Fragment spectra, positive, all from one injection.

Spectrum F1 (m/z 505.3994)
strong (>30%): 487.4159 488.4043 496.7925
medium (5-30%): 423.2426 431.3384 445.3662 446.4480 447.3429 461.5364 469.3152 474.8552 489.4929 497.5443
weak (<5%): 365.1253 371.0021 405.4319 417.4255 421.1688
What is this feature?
Ion formula probably C30H53N2O4+. A better scan would help confirm this. RT = 83.5 min

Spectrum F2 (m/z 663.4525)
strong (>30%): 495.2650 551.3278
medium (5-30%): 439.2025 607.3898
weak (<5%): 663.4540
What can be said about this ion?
[M+H]+ of C42H63O4P; best candidate, uncertain: Tris(2,4-di-tert-butylphenyl)phosphate, CC(C)(C)c1ccc(OP(=O)(Oc2ccc(C(C)(C)C)cc2C(C)(C)C)Oc2ccc(C(C)(C)C)cc2C(C)(C)C)c(C(C)(C)C)c1. Likely class: Organic phosphoric acids and derivatives. RT = 84.0 min.
Candidates for C42H63O4P [M+H]+, with the chance of each: Tris(2,4-di-tert-butylphenyl)phosphate, CC(C)(C)c1ccc(OP(=O)(Oc2ccc(C(C)(C)C)cc2C(C)(C)C)Oc2ccc(C(C)(C)C)cc2C(C)(C)C)c(C(C)(C)C)c1, p=54%; tris(3,5-ditert-butylphenyl) phosphate, CC(C)(C)c1cc(OP(=O)(Oc2cc(C(C)(C)C)cc(C(C)(C)C)c2)Oc2cc(C(C)(C)C)cc(C(C)(C)C)c2)cc(C(C)(C)C)c1, p=4%; other, p=42%
Assigned peaks: 663.4540 = precursor; 607.3898 = C38H56O4P+ loss of C4H8; 551.3278 = C34H48O4P+ loss of C8H16; 495.2650 = C30H40O4P+ loss of C12H24; 439.2025 = C26H32O4P+

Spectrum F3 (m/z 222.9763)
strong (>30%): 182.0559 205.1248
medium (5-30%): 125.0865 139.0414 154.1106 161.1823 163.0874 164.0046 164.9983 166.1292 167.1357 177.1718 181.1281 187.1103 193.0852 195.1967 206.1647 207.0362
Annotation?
Likely inorganic or metal-containing ion. A better scan would help confirm this. RT = 84.7 min

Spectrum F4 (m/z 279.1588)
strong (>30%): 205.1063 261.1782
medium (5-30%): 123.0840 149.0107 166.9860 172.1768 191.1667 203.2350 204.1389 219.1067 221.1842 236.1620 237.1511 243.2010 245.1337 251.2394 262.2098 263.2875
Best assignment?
The ion is C16H23O4+. A better scan would help confirm this. Some main peaks are unassigned, so the spectrum may be mixed. RT = 83.6 min

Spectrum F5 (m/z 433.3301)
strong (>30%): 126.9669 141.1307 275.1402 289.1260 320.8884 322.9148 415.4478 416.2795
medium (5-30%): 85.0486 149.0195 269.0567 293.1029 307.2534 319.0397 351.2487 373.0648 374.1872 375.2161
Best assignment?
Ion formula probably C27H45O4+. A better scan would help confirm this. Some main peaks are unassigned, so the spectrum may be mixed. RT = 84.4 min

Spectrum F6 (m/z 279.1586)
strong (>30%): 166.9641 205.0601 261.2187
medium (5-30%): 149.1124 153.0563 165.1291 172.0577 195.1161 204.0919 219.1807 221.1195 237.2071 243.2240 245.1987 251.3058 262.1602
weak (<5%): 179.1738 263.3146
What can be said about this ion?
The ion is C16H23O4+. A better scan would help confirm this. Some main peaks are unassigned, so the spectrum may be mixed. RT = 84.7 min

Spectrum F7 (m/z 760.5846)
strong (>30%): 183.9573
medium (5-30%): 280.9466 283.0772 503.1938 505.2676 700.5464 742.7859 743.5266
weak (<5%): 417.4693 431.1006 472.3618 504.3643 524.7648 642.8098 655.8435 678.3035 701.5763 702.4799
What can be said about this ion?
Ion formula probably C42H83NO8P+. A better scan would help confirm this. RT = 84.7 min

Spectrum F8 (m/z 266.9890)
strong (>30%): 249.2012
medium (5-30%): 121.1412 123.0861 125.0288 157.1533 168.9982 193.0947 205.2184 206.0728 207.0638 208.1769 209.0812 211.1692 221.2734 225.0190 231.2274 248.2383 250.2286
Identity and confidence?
Likely inorganic or metal-containing ion. A better scan would help confirm this. RT = 83.9 min

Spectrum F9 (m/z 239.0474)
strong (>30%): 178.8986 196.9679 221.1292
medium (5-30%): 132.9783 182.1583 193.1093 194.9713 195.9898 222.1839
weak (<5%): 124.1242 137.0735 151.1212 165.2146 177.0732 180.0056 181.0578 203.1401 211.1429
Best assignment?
Likely inorganic or metal-containing ion. A better scan would help confirm this. RT = 83.3 min

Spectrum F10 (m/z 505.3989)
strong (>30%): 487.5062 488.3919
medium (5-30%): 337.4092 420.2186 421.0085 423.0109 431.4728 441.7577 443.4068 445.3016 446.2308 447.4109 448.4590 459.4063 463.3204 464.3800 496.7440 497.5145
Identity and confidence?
Ion formula probably C30H53N2O4+. A better scan would help confirm this. RT = 84.5 min

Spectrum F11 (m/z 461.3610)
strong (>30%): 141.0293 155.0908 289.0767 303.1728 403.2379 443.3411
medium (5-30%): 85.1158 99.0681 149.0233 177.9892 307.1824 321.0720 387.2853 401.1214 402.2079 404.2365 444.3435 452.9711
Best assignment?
Ion formula probably C29H49O4+. A better scan would help confirm this. Some main peaks are unassigned, so the spectrum may be mixed. RT = 83.2 min

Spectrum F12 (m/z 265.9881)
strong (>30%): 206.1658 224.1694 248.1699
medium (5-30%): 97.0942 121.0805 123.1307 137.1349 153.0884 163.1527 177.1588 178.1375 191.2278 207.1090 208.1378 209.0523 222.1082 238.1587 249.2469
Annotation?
Likely inorganic or metal-containing ion. A better scan would help confirm this. RT = 82.9 min

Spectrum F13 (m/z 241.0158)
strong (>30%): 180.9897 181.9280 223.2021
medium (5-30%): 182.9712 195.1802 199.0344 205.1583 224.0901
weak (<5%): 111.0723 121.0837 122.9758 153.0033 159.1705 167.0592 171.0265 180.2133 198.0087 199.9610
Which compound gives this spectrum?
Likely inorganic or metal-containing ion. A better scan would help confirm this. RT = 83.7 min

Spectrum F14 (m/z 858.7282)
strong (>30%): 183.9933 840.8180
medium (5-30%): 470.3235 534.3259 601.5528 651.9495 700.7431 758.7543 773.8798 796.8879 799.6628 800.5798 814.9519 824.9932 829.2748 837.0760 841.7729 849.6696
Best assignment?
Ion formula probably C50H101NO7P+. A better scan would help confirm this. RT = 83.8 min

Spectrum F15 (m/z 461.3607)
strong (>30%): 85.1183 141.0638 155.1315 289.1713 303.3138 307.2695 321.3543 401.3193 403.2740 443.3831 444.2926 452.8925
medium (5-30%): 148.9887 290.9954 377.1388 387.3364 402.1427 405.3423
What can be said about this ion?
Ion formula probably C29H49O4+. A better scan would help confirm this. Some main peaks are unassigned, so the spectrum may be mixed. RT = 84.2 min

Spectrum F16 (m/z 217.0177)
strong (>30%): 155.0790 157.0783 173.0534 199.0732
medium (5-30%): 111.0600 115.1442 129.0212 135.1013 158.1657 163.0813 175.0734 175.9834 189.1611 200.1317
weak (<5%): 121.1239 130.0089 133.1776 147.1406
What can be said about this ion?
No confident match or formula. RT = 83.9 min

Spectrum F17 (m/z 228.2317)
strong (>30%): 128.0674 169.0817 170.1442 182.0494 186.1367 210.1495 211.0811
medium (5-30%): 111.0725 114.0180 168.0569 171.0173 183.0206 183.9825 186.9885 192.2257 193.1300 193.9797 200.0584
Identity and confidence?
Ion formula probably C14H30NO+. RT = 83.5 min

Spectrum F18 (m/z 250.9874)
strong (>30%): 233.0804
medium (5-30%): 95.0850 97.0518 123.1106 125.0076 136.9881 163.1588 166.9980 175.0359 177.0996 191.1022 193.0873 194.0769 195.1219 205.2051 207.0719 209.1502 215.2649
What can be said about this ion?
Likely inorganic or metal-containing ion. A better scan would help confirm this. RT = 84.7 min

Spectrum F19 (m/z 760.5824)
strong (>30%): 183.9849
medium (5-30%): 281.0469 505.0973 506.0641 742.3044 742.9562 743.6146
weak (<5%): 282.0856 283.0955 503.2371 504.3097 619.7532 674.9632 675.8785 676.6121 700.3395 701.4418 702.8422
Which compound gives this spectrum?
Ion formula probably C42H83NO8P+. Some main peaks are unassigned, so the spectrum may be mixed. RT = 83.7 min

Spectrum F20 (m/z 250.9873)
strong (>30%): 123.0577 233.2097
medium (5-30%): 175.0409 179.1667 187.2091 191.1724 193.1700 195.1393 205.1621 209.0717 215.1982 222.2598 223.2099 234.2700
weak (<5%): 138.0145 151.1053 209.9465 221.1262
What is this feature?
Likely inorganic or metal-containing ion. A better scan would help confirm this. RT = 83.7 min

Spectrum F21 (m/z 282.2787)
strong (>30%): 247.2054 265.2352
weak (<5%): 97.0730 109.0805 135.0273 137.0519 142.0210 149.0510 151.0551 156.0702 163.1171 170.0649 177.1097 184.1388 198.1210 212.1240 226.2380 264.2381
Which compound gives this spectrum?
Ion formula probably C18H36NO+. Some main peaks are unassigned, so the spectrum may be mixed. RT = 83.0 min

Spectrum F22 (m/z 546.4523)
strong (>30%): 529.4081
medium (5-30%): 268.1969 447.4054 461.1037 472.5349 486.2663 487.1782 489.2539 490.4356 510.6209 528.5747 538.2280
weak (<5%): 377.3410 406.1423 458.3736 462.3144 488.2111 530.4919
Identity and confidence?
Ion formula probably C34H60NO4+. A better scan would help confirm this. RT = 83.1 min

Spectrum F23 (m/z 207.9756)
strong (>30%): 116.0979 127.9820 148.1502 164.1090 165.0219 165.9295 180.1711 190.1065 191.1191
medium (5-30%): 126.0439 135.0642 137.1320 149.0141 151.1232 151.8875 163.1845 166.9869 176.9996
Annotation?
Mass differences fit C3H6 to 165.9295. RT = 84.4 min

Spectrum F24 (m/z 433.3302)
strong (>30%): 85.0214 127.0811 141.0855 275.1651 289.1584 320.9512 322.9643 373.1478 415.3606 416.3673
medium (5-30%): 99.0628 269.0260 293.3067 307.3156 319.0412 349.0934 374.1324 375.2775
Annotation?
Ion formula probably C27H45O4+. Some main peaks are unassigned, so the spectrum may be mixed. RT = 83.3 min

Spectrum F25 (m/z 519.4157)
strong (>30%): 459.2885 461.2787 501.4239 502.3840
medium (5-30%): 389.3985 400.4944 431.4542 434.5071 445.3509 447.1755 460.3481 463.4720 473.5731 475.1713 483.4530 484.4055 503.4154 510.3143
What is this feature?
Ion formula probably C31H55N2O4+. A better scan would help confirm this. RT = 84.0 min

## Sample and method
Organism or sample type: Homo sapiens
Acquired on: LTQ Orbitrap Velos
Treatment: icMERS-CoV infection
Time: 7 hours
Material: Calu-3 2B4 cells
Method: lipidomics, positive mode
Data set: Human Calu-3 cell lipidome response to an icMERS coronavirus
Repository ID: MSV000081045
